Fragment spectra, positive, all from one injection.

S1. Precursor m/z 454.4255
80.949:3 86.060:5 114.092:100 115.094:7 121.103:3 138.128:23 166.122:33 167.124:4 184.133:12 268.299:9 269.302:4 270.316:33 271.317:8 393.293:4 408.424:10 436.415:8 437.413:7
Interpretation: Tentatively 6-(docosanoylamino)hexanoic acid, CCCCCCCCCCCCCCCCCCCCCC(=O)NCCCCCC(=O)O or a related isomer (C28H55NO3, [M+H]+). Likely class: Fatty Acyls. RT = 9.2 min.
Candidates for C28H55NO3 [M+H]+, with the chance of each: 6-(docosanoylamino)hexanoic acid, CCCCCCCCCCCCCCCCCCCCCC(=O)NCCCCCC(=O)O: 24% | 10-(octadecylamino)-10-oxodecanoic acid, CCCCCCCCCCCCCCCCCCNC(=O)CCCCCCCCC(=O)O: 12% | something else: 64%
Assigned peaks: 436.415 = C28H54NO2+ loss of H2O | 270.316 = C18H40N+ loss of C10H16O3 | 268.299 = C18H38N+ loss of C10H18O3 | 184.133 = C10H18NO2+ | 166.122 = C10H16NO+ | 138.128 = C9H16N+ | 114.092 = C6H12NO+ | 86.060 = C4H8NO+

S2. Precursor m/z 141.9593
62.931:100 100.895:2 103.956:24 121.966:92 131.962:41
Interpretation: Likely inorganic or metal-containing ion. RT = 7.5 min

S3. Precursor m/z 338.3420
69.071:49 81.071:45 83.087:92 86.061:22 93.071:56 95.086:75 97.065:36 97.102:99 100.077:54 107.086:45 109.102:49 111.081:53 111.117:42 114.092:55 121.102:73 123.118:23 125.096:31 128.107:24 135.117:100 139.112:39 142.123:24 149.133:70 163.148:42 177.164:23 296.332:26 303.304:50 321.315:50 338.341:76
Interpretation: Ion C22H44NO+, likely [M+H]+ of C22H43NO; structure open. Likely class: Fatty Acyls. RT = 9.2 min.
Assigned peaks: 338.341 = precursor | 321.315 = C22H41O+ loss of NH3 | 303.304 = C22H39+ loss of H2O + NH3 | 296.332 = C20H42N+ loss of C2H2O | 177.164 = C13H21+ loss of C9H23NO | 163.148 = C12H19+ loss of C10H25NO | 149.133 = C11H17+ loss of C11H27NO | 142.123 = C8H16NO+ loss of C14H28 | 139.112 = C9H15O+ loss of C13H29N | 135.117 = C10H15+ | 128.107 = C7H14NO+ | 125.096 = C8H13O+ | 123.118 = C9H15+ | 121.102 = C9H13+ | 114.092 = C6H12NO+ | 111.117 = C8H15+ | 111.081 = C7H11O+ | 109.102 = C8H13+ | 107.086 = C8H11+ | 100.077 = C5H10NO+ | 97.102 = C7H13+ | 97.065 = C6H9O+ | 95.086 = C7H11+ | 93.071 = C7H9+ | 86.061 = C4H8NO+ | 83.087 = C6H11+ | 81.071 = C6H9+

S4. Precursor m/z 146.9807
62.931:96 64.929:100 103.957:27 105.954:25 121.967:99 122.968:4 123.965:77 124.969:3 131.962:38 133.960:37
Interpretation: Likely inorganic or metal-containing ion. RT = 7.5 min

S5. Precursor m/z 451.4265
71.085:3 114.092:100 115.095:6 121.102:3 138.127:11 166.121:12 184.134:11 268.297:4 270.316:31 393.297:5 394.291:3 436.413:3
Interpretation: Best ion formula, uncertain: C28H55N2O2+. RT = 9.2 min.
Assigned peaks: 270.316 = C18H40N+ loss of C10H15NO2 | 184.134 = C10H18NO2+ | 114.092 = C6H12NO+

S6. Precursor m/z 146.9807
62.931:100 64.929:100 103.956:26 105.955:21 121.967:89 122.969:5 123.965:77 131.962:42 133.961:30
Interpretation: Likely inorganic or metal-containing ion. RT = 8.1 min

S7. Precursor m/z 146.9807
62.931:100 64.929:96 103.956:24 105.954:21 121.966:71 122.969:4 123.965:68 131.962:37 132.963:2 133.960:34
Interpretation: Likely inorganic or metal-containing ion. RT = 8.6 min

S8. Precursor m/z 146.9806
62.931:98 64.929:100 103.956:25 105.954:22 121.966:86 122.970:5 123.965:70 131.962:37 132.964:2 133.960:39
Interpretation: Likely inorganic or metal-containing ion. RT = 9.1 min

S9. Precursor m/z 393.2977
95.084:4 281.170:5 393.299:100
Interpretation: The ion is C22H42NaO4+. A better scan would help confirm this. RT = 9.1 min

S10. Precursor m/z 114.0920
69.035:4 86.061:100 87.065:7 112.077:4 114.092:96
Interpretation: The ion is C6H12NO+. Possibly formed in the source. RT = 9.2 min

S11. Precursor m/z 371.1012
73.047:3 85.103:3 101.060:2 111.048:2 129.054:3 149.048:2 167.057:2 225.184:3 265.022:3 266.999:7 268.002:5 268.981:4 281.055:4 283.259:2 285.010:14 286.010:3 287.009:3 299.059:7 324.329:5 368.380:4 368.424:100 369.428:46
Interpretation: Likely siloxane background ion. A better scan would help confirm this. RT = 8.4 min

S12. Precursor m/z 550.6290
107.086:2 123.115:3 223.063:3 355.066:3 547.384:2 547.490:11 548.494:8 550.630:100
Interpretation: Likely siloxane background ion. RT = 8.7 min

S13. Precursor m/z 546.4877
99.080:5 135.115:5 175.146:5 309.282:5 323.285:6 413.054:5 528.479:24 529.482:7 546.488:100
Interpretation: Best ion formula, uncertain: C35H64NO3+. RT = 8.5 min

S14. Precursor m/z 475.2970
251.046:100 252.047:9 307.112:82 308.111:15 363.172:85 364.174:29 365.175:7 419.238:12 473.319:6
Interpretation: [M+H]+ of C28H43O4P; best candidate, uncertain: bis(2,4-ditert-butylphenyl) hydrogen phosphate, CC(C)(C)c1ccc(OP(=O)(O)Oc2ccc(C(C)(C)C)cc2C(C)(C)C)c(C(C)(C)C)c1. Likely class: Organic phosphoric acids and derivatives. A better scan would help confirm this. RT = 8.2 min.
Candidates for C28H43O4P [M+H]+, with the chance of each: bis(2,4-ditert-butylphenyl) hydrogen phosphate, CC(C)(C)c1ccc(OP(=O)(O)Oc2ccc(C(C)(C)C)cc2C(C)(C)C)c(C(C)(C)C)c1: 54% | something else: 46%
Assigned peaks: 363.172 = C20H28O4P+ loss of C8H16 | 251.046 = C12H12O4P+

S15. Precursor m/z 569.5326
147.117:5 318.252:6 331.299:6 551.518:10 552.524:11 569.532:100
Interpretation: Best ion formula, uncertain: C39H69O2+. A better scan would help confirm this. RT = 8.3 min.
Candidates for C39H68O2 [M+H]+, with the chance of each: CCCCC=CCC=CCC=CCCCCC1(CCCCCCCCC=CCC=CCCCCC)OC(C)C(C)O1: 13% | CCC(O)CC(C)=C(C)CCC(C)CCCC(C)CCCC=C(C)C=CC=C(C)C=CC1C(C)CC(O)CC1(C)C: 6% | CCCCCC=CCC=CCCCCCCC1(CCCCCCC=CCC=CCCCCC)OC2CC(C)CC2O1: 3% | something else: 78%
Assigned peaks: 569.532 = precursor | 552.524 = C39H68O+• | 551.518 = C39H67O+ loss of H2O | 331.299 = C23H39O+ | 147.117 = C11H15+

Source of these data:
Source: Acinonyx jubatus
Instrument: maXis
Run type: standard
Title: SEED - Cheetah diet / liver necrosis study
